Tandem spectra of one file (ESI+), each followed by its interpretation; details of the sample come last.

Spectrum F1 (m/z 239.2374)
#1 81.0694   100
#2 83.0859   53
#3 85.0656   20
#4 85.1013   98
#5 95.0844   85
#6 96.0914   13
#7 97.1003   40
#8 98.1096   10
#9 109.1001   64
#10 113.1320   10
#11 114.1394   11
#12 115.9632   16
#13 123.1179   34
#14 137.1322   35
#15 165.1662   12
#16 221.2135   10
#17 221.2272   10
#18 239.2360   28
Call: C16H31O+; most likely C16H32O2 as [M+H-H2O]+. No structure assigned. Likely class: Fatty Acyls. This scan alone may not settle the call. RT = 10.1 min.
Peak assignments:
  81.0694 = C6H9+ loss of C10H22O
  83.0859 = C6H11+ loss of C10H20O
  85.0656 = C5H9O+ loss of C11H22
  85.1013 = C6H13+ loss of C10H18O
  97.1003 = C7H13+ loss of C9H18O
  113.1320 = C8H17+ loss of C8H14O
  137.1322 = C10H17+ loss of C6H14O
  221.2272 = C16H29+ loss of H2O
  239.2360 = C16H31O+ precursor
Structure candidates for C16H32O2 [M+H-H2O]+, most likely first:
  0.42 Palmitic acid, CCCCCCCCCCCCCCCC(=O)O
  0.03 2,3-dimethyltetradecanoic acid, CCCCCCCCCCCC(C)C(C)C(=O)O
  0.55 none of these

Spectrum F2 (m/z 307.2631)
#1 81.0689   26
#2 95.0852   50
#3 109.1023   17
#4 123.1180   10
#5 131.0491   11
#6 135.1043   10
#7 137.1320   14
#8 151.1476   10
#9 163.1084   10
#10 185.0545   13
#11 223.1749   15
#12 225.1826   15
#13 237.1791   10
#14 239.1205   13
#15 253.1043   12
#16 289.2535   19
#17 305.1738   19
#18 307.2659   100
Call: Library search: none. Formula: undetermined. Mass differences fit H2O to 289.2535. Fragments with one fitting formula: 151.1476 C11H19+, 137.1320 C10H17+, 95.0852 C7H11+. RT = 10.0 min

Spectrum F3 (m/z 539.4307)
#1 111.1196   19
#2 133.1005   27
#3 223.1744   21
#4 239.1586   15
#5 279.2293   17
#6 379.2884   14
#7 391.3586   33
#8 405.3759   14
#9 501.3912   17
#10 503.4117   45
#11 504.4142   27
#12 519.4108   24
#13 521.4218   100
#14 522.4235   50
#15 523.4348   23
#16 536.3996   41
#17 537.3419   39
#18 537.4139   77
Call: Ion formula probably C32H59O6+. RT = 10.0 min

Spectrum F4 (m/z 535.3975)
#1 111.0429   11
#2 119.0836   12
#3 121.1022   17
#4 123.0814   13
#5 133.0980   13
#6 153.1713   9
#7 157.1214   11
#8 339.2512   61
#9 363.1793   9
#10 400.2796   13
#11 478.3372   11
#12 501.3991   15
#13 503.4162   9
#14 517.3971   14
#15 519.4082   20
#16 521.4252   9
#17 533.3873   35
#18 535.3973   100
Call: Ion formula probably C32H55O6+. This scan alone may not settle the call. RT = 9.8 min

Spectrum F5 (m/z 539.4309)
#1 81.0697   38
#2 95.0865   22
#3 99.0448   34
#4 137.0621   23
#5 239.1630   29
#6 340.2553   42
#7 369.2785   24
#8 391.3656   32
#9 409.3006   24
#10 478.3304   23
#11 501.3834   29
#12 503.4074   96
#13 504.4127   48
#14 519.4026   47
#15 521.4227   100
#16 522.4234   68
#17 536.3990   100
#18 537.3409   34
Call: Ion formula probably C32H59O6+. Some main peaks are unassigned, so the spectrum may be mixed. RT = 9.9 min

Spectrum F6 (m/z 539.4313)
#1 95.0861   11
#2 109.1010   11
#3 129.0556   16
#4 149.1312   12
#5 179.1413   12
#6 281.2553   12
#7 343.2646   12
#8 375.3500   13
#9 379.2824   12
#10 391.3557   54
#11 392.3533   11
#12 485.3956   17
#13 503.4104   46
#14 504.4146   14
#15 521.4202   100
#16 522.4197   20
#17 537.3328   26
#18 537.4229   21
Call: Ion formula probably C32H59O6+. RT = 10.0 min.
Peak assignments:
  95.0861 = C7H11+
  109.1010 = C8H13+
  129.0556 = C6H9O3+
  391.3557 = C26H47O2+ loss of C6H12O4
  503.4104 = C32H55O4+ loss of 2 H2O
  521.4202 = C32H57O5+ loss of H2O

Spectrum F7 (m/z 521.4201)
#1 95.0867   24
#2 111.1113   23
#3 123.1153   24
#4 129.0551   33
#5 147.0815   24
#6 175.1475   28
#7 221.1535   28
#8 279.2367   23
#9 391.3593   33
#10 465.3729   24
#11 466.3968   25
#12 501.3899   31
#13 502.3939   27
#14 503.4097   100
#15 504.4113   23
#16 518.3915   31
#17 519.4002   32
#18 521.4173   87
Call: Ion formula probably C32H57O5+. RT = 10.0 min

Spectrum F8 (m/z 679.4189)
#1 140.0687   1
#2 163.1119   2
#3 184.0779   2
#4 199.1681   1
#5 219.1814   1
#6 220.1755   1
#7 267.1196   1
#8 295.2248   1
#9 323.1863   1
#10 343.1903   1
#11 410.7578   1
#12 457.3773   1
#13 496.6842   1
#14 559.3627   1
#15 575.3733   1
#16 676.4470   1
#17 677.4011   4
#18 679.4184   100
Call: Ion formula probably C39H60NaO8+. This scan alone may not settle the call. RT = 9.9 min

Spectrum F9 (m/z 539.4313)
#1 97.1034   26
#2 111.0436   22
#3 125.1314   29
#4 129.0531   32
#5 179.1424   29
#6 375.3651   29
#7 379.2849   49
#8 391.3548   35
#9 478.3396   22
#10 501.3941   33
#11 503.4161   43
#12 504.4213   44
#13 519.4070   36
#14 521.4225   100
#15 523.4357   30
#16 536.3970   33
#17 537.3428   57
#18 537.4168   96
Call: Ion formula probably C32H59O6+. RT = 9.8 min

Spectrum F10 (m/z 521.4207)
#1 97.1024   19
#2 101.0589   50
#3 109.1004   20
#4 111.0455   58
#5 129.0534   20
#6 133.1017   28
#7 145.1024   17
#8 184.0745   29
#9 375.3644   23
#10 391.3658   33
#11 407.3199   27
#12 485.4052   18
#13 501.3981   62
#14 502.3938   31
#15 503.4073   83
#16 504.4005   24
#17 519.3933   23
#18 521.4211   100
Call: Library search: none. Formula: undetermined. Fragments with one fitting formula: 133.1017 C10H13+, 109.1004 C8H13+. RT = 10.1 min

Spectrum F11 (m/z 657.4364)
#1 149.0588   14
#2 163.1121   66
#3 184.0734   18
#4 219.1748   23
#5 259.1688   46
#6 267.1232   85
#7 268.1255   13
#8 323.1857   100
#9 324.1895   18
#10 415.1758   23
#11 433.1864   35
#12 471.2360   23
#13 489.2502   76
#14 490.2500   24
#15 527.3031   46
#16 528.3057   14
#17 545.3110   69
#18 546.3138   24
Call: [M+H]+ of C39H60O8; best candidate, uncertain: CC(C)(C)c1cc(CCC(=O)OCC(CO)(CO)COC(=O)CCc2cc(C(C)(C)C)c(O)c(C(C)(C)C)c2)cc(C(C)(C)C)c1O. Likely class: Benzene and substituted derivatives. RT = 9.9 min.
Peak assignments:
  163.1121 = C11H15O+
  184.0734 = C9H12O4+•
  219.1748 = C15H23O+
  259.1688 = C17H23O2+
  267.1232 = C14H19O5+
  323.1857 = C18H27O5+
  415.1758 = C23H27O7+
  433.1864 = C23H29O8+
  471.2360 = C27H35O7+ loss of C12H26O
  489.2502 = C27H37O8+ loss of C12H24
  527.3031 = C31H43O7+ loss of C8H18O
  545.3110 = C31H45O8+ loss of C8H16
Structure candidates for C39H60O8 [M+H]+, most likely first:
  0.59 CC(C)(C)c1cc(CCC(=O)OCC(CO)(CO)COC(=O)CCc2cc(C(C)(C)C)c(O)c(C(C)(C)C)c2)cc(C(C)(C)C)c1O
  0.04 CC(C)(C)c1cc(CCC(=O)OCC(C)(COC(=O)CCc2cc(C(C)(C)C)c(O)c(C(C)(C)C)c2)C(O)O)cc(C(C)(C)C)c1O
  0.37 none of these

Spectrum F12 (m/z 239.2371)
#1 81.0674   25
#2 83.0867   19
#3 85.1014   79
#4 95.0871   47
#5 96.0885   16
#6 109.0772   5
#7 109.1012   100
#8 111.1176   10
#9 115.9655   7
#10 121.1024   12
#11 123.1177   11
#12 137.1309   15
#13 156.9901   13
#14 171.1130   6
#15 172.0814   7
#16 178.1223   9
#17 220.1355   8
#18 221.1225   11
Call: C16H31O+; most likely C16H32O2 as [M+H-H2O]+. No structure assigned. Likely class: Fatty Acyls. This scan alone may not settle the call. RT = 10.1 min.
Peak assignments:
  85.1014 = C6H13+ loss of C10H18O
  109.1012 = C8H13+ loss of C8H18O
  111.1176 = C8H15+ loss of C8H16O
  123.1177 = C9H15+ loss of C7H16O
Structure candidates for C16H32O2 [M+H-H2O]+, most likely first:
  0.42 Palmitic acid, CCCCCCCCCCCCCCCC(=O)O
  0.03 2,3-dimethyltetradecanoic acid, CCCCCCCCCCCC(C)C(C)C(=O)O
  0.55 none of these

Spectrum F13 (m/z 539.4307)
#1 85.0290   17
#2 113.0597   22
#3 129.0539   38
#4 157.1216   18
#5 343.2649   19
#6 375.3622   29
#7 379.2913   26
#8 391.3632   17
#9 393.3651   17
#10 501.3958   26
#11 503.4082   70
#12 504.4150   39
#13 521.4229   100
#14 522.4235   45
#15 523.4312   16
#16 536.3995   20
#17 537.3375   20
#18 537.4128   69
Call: Ion formula probably C32H59O6+. RT = 9.9 min

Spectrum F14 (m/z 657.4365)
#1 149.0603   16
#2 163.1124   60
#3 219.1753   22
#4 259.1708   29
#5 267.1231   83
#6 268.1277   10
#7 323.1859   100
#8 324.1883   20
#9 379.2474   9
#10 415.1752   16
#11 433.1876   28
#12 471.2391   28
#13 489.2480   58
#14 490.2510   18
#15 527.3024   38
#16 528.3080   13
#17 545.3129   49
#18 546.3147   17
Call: [M+H]+ of C39H60O8; best candidate, uncertain: CC(C)(C)c1cc(CCC(=O)OCC(CO)(CO)COC(=O)CCc2cc(C(C)(C)C)c(O)c(C(C)(C)C)c2)cc(C(C)(C)C)c1O. Likely class: Benzene and substituted derivatives. RT = 9.9 min.
Peak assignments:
  149.0603 = C9H9O2+
  163.1124 = C11H15O+
  219.1753 = C15H23O+
  267.1231 = C14H19O5+
  323.1859 = C18H27O5+
  379.2474 = C22H35O5+
  415.1752 = C23H27O7+
  433.1876 = C23H29O8+
  471.2391 = C27H35O7+ loss of C12H26O
  489.2480 = C27H37O8+ loss of C12H24
  527.3024 = C31H43O7+ loss of C8H18O
  545.3129 = C31H45O8+ loss of C8H16
Structure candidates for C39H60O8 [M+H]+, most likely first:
  0.59 CC(C)(C)c1cc(CCC(=O)OCC(CO)(CO)COC(=O)CCc2cc(C(C)(C)C)c(O)c(C(C)(C)C)c2)cc(C(C)(C)C)c1O
  0.04 CC(C)(C)c1cc(CCC(=O)OCC(C)(COC(=O)CCc2cc(C(C)(C)C)c(O)c(C(C)(C)C)c2)C(O)O)cc(C(C)(C)C)c1O
  0.37 none of these

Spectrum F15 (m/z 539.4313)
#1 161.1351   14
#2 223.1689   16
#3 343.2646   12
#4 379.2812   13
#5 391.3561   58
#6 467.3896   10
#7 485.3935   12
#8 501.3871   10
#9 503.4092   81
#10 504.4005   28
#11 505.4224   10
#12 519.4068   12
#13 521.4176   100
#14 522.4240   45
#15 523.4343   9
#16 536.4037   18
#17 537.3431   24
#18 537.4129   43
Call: Ion formula probably C32H59O6+. RT = 10.0 min.
Peak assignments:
  223.1689 = C14H23O2+
  391.3561 = C26H47O2+ loss of C6H12O4
  467.3896 = C32H51O2+ loss of H8O4
  503.4092 = C32H55O4+ loss of 2 H2O
  521.4176 = C32H57O5+ loss of H2O

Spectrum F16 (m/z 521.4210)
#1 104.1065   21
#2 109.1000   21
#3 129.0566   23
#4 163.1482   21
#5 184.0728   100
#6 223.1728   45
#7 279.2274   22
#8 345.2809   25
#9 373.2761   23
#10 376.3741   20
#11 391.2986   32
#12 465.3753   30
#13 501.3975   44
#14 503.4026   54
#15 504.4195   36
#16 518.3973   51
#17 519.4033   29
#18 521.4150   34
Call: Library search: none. Formula: undetermined. Fragments with one fitting formula: 163.1482 C12H19+, 104.1065 C5H14NO+. Commonly read as 104.1065 (choline), though other structures fit. RT = 9.9 min

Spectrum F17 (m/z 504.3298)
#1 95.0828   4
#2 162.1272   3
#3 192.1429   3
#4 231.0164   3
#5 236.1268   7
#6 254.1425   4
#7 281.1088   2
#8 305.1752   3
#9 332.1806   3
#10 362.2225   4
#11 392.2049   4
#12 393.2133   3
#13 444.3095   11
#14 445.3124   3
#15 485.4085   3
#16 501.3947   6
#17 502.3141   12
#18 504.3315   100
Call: Ion formula probably C27H47NNaO6+. RT = 10.1 min

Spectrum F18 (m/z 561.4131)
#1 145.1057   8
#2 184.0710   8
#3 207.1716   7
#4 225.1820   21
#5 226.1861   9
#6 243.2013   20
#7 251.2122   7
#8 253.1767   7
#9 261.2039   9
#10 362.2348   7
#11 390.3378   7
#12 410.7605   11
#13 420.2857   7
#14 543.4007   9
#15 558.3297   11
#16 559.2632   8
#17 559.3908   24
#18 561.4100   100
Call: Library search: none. Formula: undetermined. Mass differences fit H2O to 543.4007. RT = 9.9 min

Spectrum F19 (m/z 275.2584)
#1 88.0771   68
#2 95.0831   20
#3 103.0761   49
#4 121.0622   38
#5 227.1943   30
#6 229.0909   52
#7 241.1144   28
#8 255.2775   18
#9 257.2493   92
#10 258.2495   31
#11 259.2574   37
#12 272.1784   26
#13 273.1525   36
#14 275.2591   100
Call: Ion formula probably C16H35O3+. This scan alone may not settle the call. RT = 10.1 min

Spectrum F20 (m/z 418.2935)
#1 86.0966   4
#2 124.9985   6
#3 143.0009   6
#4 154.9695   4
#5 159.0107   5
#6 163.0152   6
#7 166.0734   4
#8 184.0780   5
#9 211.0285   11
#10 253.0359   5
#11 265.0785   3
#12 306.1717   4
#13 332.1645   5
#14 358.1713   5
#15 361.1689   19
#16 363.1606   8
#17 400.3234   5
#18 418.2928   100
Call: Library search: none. Formula: undetermined. Fragments with one fitting formula: 86.0966 C5H12N+. Commonly read as 86.0966 (leucine or isoleucine immonium), though other structures fit. RT = 10.0 min

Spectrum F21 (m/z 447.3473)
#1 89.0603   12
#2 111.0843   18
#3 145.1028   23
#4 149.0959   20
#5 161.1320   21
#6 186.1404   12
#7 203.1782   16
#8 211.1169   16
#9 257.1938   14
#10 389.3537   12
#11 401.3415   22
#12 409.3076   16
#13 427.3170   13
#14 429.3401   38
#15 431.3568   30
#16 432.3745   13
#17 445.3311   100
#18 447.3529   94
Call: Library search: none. Formula: undetermined. Mass differences fit CH2O2 to 401.3415. Fragments with one fitting formula: 161.1320 C12H17+, 89.0603 C4H9O2+. RT = 10.0 min

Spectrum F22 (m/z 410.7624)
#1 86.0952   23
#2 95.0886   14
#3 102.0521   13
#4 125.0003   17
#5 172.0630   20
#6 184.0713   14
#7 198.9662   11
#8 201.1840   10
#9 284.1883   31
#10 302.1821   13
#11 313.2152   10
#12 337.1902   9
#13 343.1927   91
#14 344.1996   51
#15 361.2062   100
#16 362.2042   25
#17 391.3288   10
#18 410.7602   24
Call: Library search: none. Formula: undetermined. RT = 9.8 min

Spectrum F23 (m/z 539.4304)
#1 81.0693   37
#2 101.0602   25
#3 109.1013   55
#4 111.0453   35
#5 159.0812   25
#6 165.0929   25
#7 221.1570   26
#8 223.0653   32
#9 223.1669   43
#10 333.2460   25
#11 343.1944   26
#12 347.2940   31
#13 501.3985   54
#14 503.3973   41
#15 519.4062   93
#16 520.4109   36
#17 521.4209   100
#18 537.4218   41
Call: Ion formula probably C32H59O6+. Some main peaks are unassigned, so the spectrum may be mixed. RT = 9.9 min

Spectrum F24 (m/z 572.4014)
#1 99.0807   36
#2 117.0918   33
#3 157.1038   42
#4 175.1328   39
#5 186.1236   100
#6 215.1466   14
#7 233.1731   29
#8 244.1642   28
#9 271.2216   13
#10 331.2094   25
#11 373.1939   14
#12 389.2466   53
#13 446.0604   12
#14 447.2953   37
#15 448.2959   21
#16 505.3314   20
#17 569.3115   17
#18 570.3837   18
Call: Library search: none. Formula: undetermined. Fragments with one fitting formula: 117.0918 C6H13O2+, 99.0807 C6H11O+. RT = 9.8 min

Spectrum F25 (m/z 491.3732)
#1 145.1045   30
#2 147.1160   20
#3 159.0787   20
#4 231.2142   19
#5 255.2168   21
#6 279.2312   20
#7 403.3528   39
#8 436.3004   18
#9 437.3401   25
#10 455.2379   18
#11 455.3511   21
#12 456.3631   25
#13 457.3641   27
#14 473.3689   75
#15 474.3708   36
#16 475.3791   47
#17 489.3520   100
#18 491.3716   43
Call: Ion formula probably C30H51O5+. RT = 9.8 min

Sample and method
Species: Homo sapiens
MS platform: maXis 4G
Preparation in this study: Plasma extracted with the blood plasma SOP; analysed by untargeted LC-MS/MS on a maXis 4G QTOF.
Material: blood plasma
Clinical group: liver cirrhosis
Study: Nobel twin study blood plasma
Accession: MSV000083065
